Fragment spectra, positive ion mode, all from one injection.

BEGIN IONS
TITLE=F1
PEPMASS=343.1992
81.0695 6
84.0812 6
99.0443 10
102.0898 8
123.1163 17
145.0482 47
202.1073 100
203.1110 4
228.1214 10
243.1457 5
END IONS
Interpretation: Fragments with one fitting formula: 123.1163 C9H15+, 99.0443 C5H7O2+, 84.0812 C5H10N+, 81.0695 C6H9+. RT 3.4 min.

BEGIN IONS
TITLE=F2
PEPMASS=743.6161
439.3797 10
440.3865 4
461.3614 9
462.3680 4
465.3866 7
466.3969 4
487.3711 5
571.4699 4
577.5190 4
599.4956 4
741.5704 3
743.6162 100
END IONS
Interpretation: Best ion formula, uncertain: C47H83O6+. This scan alone may not settle the call. RT 11.6 min.

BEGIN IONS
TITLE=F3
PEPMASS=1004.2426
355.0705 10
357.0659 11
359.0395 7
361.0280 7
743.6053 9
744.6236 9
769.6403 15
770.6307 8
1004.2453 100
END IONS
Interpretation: Reads as siloxane background ion. This scan alone may not settle the call. (p = 0.93). RT 11.9 min.

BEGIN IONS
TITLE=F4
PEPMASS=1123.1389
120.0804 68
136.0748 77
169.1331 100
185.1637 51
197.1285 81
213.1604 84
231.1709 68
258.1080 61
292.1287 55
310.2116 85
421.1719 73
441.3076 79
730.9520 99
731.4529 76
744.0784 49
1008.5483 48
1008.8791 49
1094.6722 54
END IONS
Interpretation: Fragments with one fitting formula: 120.0804 C8H10N+. Possible markers: 120.0804 (phenylalanine immonium). RT 5.3 min.

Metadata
Source given for the study: food metagenome
Instrument: maXis
Study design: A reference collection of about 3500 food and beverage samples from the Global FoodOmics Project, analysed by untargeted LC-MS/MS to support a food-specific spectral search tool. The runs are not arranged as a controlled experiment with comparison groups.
Extract: ethanol
Material: food and beverage
Method: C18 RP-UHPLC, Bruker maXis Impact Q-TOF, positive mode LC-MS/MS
Study: Global Foodomics dataset 3500
